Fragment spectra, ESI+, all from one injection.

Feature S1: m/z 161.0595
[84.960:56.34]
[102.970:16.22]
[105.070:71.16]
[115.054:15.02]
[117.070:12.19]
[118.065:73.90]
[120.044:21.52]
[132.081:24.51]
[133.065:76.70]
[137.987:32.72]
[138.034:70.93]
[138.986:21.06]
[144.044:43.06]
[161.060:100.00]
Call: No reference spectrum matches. Formula: undetermined. Neutral losses: CO to 133.065, CO2 to 117.070, CH2O2 to 115.054. Low-mass fragments fit 117.070 C9H9+, 115.054 C9H7+, 105.070 C8H9+. Eluted at 108 s.

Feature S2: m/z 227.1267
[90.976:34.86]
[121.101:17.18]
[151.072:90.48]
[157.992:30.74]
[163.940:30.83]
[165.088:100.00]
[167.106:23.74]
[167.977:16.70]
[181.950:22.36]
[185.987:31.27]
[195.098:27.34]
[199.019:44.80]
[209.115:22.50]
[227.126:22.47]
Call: Ion formula C12H19O4+; adduct and structure open. A better scan would help confirm this. Some main peaks are unassigned, so the spectrum may be mixed. Eluted at 113 s.

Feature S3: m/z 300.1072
[69.033:8.11] C4H5O+
[85.028:42.41] C4H5O2+
[97.028:11.74] C5H5O2+
[120.044:100.00] C7H6NO+
[127.039:14.31] C6H7O3+
[130.065:8.26] C9H8N+
[138.055:83.59] C7H8NO2+
[156.102:26.00] C8H14NO2+
[162.055:18.70] C9H8NO2+
[198.055:22.96] C12H8NO2+
[246.076:7.75] C13H12NO4+ (loss of 3 H2O)
[255.018:7.68]
[259.021:19.19]
[264.086:24.87] C13H14NO5+ (loss of 2 H2O)
Call: Tentatively O=C(O)c1ccccc1NC1OC(CO)C(O)C(O)C1O or a related isomer (C13H17NO7, [M+H]+). Estimated probability 0.52. Eluted at 107 s.
Structure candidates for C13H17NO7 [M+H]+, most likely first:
  O=C(O)c1ccccc1NC1OC(CO)C(O)C(O)C1O (35%)
  anthraniloyl-O-glucose, Nc1ccccc1C(=O)OC1OC(CO)C(O)C(O)C1O (6%)
  2-[(3,4,5,6-tetrahydroxy-2-oxohexyl)amino]benzoic acid, O=C(O)c1ccccc1NCC(=O)C(O)C(O)C(O)CO (4%)
  not listed (55%)

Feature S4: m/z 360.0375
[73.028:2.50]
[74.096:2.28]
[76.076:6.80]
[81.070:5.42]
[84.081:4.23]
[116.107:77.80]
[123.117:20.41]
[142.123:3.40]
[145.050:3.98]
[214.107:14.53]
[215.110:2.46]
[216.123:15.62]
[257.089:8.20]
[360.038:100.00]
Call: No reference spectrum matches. Tentative formulas, best first: C12H17ClNNaO6P+ (86% of fragment height). Low-mass fragments fit 145.050 C6H9O4+, 123.117 C9H15+, 116.107 C6H14NO+, 84.081 C5H10N+, 81.070 C6H9+, 76.076 C3H10NO+. Eluted at 107 s.

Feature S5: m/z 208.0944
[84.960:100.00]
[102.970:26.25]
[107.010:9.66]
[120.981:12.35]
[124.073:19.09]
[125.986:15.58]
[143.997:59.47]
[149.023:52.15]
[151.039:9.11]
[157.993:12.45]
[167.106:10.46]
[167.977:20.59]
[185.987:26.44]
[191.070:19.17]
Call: Best ion formula, uncertain: C9H15NNaO3+. Another ion of the same compound would help confirm this. Some main peaks are unassigned, so the spectrum may be mixed. Eluted at 108 s.

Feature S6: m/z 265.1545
[72.081:100.00] C4H10N+
[81.070:11.32] C6H9+
[95.085:12.25] C7H11+
[109.101:8.67] C8H13+
[120.081:24.06] C8H10N+
[139.039:21.74] C7H7O3+
[166.086:20.50] C9H12NO2+ (loss of C5H9NO)
[168.078:26.71] C9H12O3+•
[203.106:22.40] C13H15O2+ (loss of CH6N2O)
[223.093:29.54]
[225.013:8.70]
[243.024:7.89]
[247.096:13.85]
[265.155:9.17] precursor
Call: Tentatively Valylphenylalanine, CC(C)C(N)C(=O)NC(Cc1ccccc1)C(=O)O or a related isomer (C14H20N2O3, [M+H]+). Likely class: Carboxylic acids and derivatives. Estimated probability 0.54. Eluted at 106 s.
Structure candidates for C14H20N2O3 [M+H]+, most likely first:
  Valylphenylalanine, CC(C)C(N)C(=O)NC(Cc1ccccc1)C(=O)O (54%)
  not listed (46%)

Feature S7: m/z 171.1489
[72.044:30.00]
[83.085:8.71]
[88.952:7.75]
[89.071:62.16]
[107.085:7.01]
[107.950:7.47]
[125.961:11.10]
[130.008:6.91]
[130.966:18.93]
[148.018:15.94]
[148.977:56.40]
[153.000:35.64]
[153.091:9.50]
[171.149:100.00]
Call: Tentatively 3-Cyclohexyl-1,1-dimethylurea, CN(C)C(=O)NC1CCCCC1 or a related isomer (C9H18N2O, [M+H]+). Eluted at 110 s.

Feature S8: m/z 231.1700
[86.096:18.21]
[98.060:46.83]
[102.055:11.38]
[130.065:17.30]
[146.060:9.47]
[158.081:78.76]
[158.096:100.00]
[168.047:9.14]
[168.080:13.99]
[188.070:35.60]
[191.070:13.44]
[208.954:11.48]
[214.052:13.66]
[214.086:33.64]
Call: Best ion formula, uncertain: C11H23N2O3+. A better scan would help confirm this. Some main peaks are unassigned, so the spectrum may be mixed. Eluted at 113 s.

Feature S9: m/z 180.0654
[94.065:100.00] C6H8N+ (loss of C3H2O3)
[95.049:21.56] C6H7O+ (loss of C3H3NO2)
[105.070:11.55] C8H9+ (loss of CHNO3)
[120.044:46.75] C7H6NO+ (loss of C2H4O2)
[121.048:6.26]
[121.065:13.23] C8H9O+ (loss of CHNO2)
[133.065:17.09]
[136.076:22.36] C8H10NO+ (loss of CO2)
[138.055:21.89] C7H8NO2+ (loss of C2H2O)
[139.039:7.31] C7H7O3+ (loss of C2H3N)
[161.059:25.22]
[162.053:14.10]
[163.075:5.21]
[180.065:81.45] precursor
Call: Tentatively 4-Acetamidobenzoic acid, CC(=O)Nc1ccc(C(=O)O)cc1 or a related isomer (C9H9NO3, [M+H]+). Estimated probability 0.61. Eluted at 110 s.
Structure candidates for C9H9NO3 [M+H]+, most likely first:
  4-Acetamidobenzoic acid, CC(=O)Nc1ccc(C(=O)O)cc1 (48%)
  not listed (52%)

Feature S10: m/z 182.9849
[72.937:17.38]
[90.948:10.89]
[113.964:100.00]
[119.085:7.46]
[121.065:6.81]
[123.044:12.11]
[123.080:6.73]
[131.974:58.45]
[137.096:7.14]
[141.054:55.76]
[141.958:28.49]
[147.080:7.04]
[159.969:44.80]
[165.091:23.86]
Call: Probably not a sample metabolite as such: iron adduct ion, FeC5H7N2O2+. Estimated probability 0.80. Eluted at 106 s.

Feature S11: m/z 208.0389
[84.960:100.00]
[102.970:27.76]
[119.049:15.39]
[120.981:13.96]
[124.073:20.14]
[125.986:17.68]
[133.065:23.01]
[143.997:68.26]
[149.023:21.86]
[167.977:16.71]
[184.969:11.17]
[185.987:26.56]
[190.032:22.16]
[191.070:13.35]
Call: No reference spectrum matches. Formula: undetermined. Eluted at 114 s.

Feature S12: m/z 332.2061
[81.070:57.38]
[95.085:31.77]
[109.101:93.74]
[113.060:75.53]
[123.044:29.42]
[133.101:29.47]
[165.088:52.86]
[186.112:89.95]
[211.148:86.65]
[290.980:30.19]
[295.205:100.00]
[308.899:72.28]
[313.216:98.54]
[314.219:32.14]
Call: Best ion formula, uncertain: C16H30NO6+. A better scan would help confirm this. Eluted at 105 s.

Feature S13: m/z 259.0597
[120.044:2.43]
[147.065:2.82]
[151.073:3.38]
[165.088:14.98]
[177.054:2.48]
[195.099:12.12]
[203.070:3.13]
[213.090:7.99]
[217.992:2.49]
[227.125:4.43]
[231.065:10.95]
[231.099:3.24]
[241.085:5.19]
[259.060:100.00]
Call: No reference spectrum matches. Formula: undetermined. Neutral losses: CO to 231.065. Eluted at 112 s.

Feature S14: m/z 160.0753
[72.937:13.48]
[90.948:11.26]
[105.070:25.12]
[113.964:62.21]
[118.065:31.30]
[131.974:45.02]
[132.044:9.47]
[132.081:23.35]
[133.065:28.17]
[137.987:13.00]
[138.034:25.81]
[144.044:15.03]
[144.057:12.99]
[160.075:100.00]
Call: Best ion formula, uncertain: C10H10NO+. Eluted at 108 s.

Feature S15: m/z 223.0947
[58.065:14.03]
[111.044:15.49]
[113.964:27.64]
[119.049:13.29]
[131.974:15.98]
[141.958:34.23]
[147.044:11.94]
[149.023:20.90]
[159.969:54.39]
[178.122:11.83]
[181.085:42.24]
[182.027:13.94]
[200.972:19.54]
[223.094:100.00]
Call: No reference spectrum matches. Formula: undetermined. Neutral losses: C2H2O to 181.085. Low-mass fragments fit 111.044 C6H7O2+, 58.065 C3H8N+. Eluted at 110 s.

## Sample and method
Source: Alternaria
Instrument: Q Exactive
Study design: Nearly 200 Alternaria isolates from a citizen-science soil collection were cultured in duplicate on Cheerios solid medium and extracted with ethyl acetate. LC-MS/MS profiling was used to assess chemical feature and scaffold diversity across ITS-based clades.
Material: fungal culture extract
Time: 3 weeks
Extract: ethyl acetate
Method: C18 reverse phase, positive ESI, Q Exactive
Project: Chemical and Genetic Fungal Diversity
